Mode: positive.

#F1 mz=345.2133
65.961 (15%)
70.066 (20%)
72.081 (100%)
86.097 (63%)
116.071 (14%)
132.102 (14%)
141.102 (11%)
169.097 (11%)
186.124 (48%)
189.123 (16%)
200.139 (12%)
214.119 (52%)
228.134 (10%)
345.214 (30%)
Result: Small ions: 141.102 C7H13N2O+, 132.102 C6H14NO2+, 116.071 C5H10NO2+, 86.097 C5H12N+. Possible markers: 86.097 (leucine or isoleucine immonium). tR 1.8 min.

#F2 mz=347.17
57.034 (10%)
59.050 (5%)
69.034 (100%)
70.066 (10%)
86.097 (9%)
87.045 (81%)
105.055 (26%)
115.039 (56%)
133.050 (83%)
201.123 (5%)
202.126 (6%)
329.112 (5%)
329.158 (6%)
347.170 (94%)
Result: Small ions: 133.050 C5H9O4+, 115.039 C5H7O3+, 105.055 C4H9O3+, 87.045 C4H7O2+, 86.097 C5H12N+. tR 1.8 min.

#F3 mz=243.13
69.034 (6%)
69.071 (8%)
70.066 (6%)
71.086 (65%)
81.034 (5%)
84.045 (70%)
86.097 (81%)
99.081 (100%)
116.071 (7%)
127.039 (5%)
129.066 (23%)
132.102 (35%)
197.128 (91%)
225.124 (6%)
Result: Small ions: 132.102 C6H14NO2+, 116.071 C5H10NO2+, 99.081 C6H11O+, 84.045 C4H6NO+. Possible markers: 84.045 (glutamate or glutamine fragment). tR 1.8 min.

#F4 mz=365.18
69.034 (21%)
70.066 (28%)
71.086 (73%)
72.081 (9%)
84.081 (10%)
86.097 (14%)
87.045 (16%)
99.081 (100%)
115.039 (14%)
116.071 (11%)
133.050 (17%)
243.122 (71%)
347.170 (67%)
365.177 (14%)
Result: Small ions: 133.050 C5H9O4+, 116.071 C5H10NO2+, 115.039 C5H7O3+, 99.081 C6H11O+, 87.045 C4H7O2+, 86.097 C5H12N+, 84.081 C5H10N+, 72.081 C4H10N+. tR 1.8 min.

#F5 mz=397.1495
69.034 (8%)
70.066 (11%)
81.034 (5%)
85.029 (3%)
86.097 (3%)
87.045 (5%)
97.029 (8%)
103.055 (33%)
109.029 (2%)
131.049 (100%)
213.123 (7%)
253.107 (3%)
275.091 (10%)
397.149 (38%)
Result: Small ions: 103.055 C8H7+, 97.029 C5H5O2+. tR 1.8 min.

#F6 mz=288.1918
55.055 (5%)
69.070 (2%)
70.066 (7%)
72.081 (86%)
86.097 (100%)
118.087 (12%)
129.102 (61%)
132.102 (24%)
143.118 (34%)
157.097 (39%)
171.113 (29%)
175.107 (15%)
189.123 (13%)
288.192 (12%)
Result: Small ions: 157.097 C7H13N2O2+, 143.118 C7H15N2O+, 132.102 C6H14NO2+, 129.102 C6H13N2O+, 118.087 C5H12NO2+, 86.097 C5H12N+. Possible markers: 86.097 (leucine or isoleucine immonium). tR 1.9 min.

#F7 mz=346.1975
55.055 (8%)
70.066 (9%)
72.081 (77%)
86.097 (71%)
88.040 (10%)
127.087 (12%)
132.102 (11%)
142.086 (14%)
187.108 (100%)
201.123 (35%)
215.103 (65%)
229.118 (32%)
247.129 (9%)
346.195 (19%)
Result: Small ions: 142.086 C7H12NO2+, 132.102 C6H14NO2+, 127.087 C6H11N2O+, 88.040 C3H6NO2+, 86.097 C5H12N+, 70.066 C4H8N+. Possible markers: 86.097 (leucine or isoleucine immonium). tR 1.9 min.

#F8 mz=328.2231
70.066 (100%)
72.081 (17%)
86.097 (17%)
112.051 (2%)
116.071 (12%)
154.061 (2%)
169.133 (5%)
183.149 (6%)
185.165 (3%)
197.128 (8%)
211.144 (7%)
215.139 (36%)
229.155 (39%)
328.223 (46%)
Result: Small ions: 169.133 C9H17N2O+, 116.071 C5H10NO2+, 86.097 C5H12N+. Possible markers: 86.097 (leucine or isoleucine immonium). tR 1.9 min.

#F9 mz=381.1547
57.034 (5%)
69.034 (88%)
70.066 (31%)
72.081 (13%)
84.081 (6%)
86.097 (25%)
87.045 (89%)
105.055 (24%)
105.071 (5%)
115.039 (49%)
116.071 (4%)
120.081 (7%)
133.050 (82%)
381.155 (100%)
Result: Small ions: 133.050 C5H9O4+, 115.039 C5H7O3+, 105.071 C8H9+, 105.055 C4H9O3+, 87.045 C4H7O2+, 86.097 C5H12N+, 84.081 C5H10N+. Possible markers: 86.097 (leucine or isoleucine immonium). tR 1.9 min.

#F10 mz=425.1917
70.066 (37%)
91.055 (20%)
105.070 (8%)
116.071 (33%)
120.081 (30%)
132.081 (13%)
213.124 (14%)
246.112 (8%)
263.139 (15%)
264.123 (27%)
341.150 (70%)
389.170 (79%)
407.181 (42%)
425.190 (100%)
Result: Small ions: 132.081 C9H10N+, 120.081 C8H10N+, 116.071 C5H10NO2+, 105.070 C8H9+, 91.055 C7H7+. Possible markers: 120.081 (phenylalanine immonium), 91.055 (benzyl or tropylium). tR 1.9 min.

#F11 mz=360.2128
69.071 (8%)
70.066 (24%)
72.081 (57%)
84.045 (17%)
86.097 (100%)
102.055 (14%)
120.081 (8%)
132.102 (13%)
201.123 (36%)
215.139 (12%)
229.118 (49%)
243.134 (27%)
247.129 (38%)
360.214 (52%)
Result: Small ions: 132.102 C6H14NO2+, 120.081 C8H10N+, 102.055 C4H8NO2+, 86.097 C5H12N+, 84.045 C4H6NO+. Possible markers: 86.097 (leucine or isoleucine immonium), 84.045 (glutamate or glutamine fragment). tR 1.9 min.

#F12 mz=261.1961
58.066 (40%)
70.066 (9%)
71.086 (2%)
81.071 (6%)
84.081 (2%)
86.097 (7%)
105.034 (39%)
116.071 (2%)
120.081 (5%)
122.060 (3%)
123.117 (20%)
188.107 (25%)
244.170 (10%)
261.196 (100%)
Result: Small ions: 123.117 C9H15+, 122.060 C7H8NO+, 120.081 C8H10N+, 86.097 C5H12N+. Possible markers: 86.097 (leucine or isoleucine immonium). tR 2.0 min.

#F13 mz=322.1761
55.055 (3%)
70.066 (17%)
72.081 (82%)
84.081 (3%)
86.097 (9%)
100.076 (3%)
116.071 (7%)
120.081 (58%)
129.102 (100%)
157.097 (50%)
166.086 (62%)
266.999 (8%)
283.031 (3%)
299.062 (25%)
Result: Small ions: 129.102 C6H13N2O+, 120.081 C8H10N+, 116.071 C5H10NO2+, 86.097 C5H12N+. Possible markers: 120.081 (phenylalanine immonium). tR 2.0 min.

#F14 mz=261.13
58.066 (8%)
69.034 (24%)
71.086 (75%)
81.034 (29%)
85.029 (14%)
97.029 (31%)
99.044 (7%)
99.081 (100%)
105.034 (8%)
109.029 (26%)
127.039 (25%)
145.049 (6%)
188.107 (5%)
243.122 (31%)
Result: Small ions: 99.081 C6H11O+, 81.034 C5H5O+. tR 2.0 min.

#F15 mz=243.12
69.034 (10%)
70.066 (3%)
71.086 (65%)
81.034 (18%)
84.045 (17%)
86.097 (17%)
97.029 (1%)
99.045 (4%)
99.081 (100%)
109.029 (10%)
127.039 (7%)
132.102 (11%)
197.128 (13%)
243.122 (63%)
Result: Small ions: 132.102 C6H14NO2+, 99.081 C6H11O+. tR 2.0 min.

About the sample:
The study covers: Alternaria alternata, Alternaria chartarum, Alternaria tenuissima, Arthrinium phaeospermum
MS platform: Q Exactive Plus
Preparation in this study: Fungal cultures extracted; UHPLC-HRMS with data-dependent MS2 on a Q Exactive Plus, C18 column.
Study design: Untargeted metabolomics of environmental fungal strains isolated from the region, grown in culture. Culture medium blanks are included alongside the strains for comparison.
Method: UHPLC-HRMS ddMS2 C18 Q Exactive Plus
Dataset: environmental fungi dataset 01
